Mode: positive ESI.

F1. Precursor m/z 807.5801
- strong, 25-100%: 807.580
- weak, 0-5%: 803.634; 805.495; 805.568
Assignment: Best ion formula, uncertain: C46H81NO8P+. The selected precursor is its M+1 isotope peak. Eluted at 5.4 min.

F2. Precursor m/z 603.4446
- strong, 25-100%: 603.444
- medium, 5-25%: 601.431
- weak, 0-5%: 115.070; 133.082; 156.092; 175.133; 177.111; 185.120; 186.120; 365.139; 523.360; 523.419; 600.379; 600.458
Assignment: The ion is C31H64NaO9+. Another ion of the same compound would help confirm this. Eluted at 5.5 min.

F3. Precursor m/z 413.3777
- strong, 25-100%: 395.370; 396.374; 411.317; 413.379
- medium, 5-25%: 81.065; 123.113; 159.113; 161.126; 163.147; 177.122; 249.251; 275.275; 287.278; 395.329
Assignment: Best ion formula, uncertain: C29H49O+. Eluted at 5.7 min.

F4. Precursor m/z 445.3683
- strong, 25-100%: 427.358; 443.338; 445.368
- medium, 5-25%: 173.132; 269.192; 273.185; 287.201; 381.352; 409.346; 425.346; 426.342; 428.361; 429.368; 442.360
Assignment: Best ion formula, uncertain: C29H49O3+. Eluted at 5.7 min.

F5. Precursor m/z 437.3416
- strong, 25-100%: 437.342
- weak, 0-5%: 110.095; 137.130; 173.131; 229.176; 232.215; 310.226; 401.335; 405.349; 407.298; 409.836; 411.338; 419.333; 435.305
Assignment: Best ion formula, uncertain: C30H45O2+. A better scan would help confirm this. Eluted at 5.7 min.

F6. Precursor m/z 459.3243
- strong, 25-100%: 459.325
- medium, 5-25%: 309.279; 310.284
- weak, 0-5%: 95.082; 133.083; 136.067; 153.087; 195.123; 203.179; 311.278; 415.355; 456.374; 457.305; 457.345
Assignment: Best ion formula, uncertain: C30H44NaO2+. Another ion of the same compound would help confirm this. Eluted at 5.7 min.
Fragment ions: m/z 153.087 C7H14NaO2+ | m/z 203.179 C15H23+ | m/z 309.279 C20H37O2+ | m/z 459.325 C30H44NaO2+ (precursor)

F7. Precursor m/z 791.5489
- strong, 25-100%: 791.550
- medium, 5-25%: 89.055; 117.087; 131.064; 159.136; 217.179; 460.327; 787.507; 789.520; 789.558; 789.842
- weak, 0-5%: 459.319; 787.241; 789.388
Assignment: Best ion formula, uncertain: C44H81NaO8P+. Another ion of the same compound would help confirm this. Eluted at 5.8 min.

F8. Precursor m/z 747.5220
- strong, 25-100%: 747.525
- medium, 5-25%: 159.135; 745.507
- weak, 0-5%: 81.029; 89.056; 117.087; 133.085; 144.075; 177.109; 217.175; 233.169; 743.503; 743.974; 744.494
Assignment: Best ion formula, uncertain: C42H77NaO7P+. Another ion of the same compound would help confirm this. Eluted at 5.8 min.

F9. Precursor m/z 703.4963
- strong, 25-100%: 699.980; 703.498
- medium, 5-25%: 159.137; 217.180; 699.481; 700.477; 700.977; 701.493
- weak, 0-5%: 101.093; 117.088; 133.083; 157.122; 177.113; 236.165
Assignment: The ion is C36H72NaO11+. Another ion of the same compound would help confirm this. Eluted at 5.8 min.

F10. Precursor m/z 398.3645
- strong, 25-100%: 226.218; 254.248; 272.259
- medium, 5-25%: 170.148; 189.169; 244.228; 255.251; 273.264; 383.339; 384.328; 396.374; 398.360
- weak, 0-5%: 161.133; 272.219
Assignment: Likely formula C24H47NO3 ([M+H]+, ion C24H48NO3+). Eluted at 5.8 min.
Fragment ions: m/z 161.133 C12H17+ | m/z 226.218 C14H28NO+ | m/z 244.228 C14H30NO2+ | m/z 254.248 C16H32NO+ | m/z 272.219 C15H30NO3+ | m/z 272.259 C16H34NO2+ | m/z 398.360 C24H48NO3+ (precursor)

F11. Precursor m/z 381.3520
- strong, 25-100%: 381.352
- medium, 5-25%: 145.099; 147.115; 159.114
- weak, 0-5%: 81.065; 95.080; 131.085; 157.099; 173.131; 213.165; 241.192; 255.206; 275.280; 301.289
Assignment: Best ion formula, uncertain: C28H45+. Eluted at 5.8 min.
Fragment ions: m/z 131.085 C10H11+ | m/z 145.099 C11H13+ | m/z 147.115 C11H15+ | m/z 157.099 C12H13+ | m/z 173.131 C13H17+ | m/z 213.165 C16H21+ | m/z 241.192 C18H25+ | m/z 301.289 C22H37+ (loss of C6H8) | m/z 381.352 C28H45+ (precursor)

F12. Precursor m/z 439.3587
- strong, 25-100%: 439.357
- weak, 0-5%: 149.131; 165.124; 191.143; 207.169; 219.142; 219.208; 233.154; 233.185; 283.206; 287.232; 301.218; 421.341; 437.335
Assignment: The ion is C30H47O2+. A better scan would help confirm this. Eluted at 5.9 min.

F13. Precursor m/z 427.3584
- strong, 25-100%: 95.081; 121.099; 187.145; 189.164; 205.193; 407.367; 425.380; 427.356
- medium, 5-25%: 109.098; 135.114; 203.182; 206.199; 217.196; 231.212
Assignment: Likely formula C29H46O2 ([M+H]+, ion C29H47O2+). Eluted at 5.9 min.

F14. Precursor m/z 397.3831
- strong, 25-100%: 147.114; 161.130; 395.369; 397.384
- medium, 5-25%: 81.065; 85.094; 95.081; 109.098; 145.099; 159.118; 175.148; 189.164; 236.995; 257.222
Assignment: Best ion formula, uncertain: C29H49+. Eluted at 6.0 min.

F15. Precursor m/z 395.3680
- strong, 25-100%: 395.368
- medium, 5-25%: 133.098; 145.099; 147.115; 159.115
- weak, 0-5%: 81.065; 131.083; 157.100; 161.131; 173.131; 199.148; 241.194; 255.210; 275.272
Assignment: Best ion formula, uncertain: C29H47+. Class: Steroids and steroid derivatives. Eluted at 6.0 min.
Chance of each structure: Ikshusterol, CCC(CCC(C)C1CCC2C3C(O)C=C4CC(O)CCC4(C)C3CCC12C)C(C)C as [M+H-2H2O]+, p=19% | Stigmast-4-ene-3,6-diol, CCC(CCC(C)C1CCC2C3CC(O)C4=CC(O)CCC4(C)C3CCC12C)C(C)C as [M+H-2H2O]+, p=4% | CCC(CCC(C)C1CCC2C3C=CC4=CC=CCC4(C)C3CCC12C)C(C)C as [M+H]+, p=4% | other, p=73%
Fragment ions: m/z 145.099 C11H13+ | m/z 147.115 C11H15+ | m/z 157.100 C12H13+ | m/z 159.115 C12H15+ | m/z 161.131 C12H17+ | m/z 173.131 C13H17+ | m/z 199.148 C15H19+ | m/z 241.194 C18H25+ | m/z 255.210 C19H27+ | m/z 275.272 C20H35+ | m/z 395.368 C29H47+ (precursor)

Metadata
Organism or sample type: Homo sapiens
Instrument: maXis
Study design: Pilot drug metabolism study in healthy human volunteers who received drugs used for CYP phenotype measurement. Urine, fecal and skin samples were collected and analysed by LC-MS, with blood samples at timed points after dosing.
This injection: material: skin; clinical group: healthy
Dataset: DrugMetabolism
Accession: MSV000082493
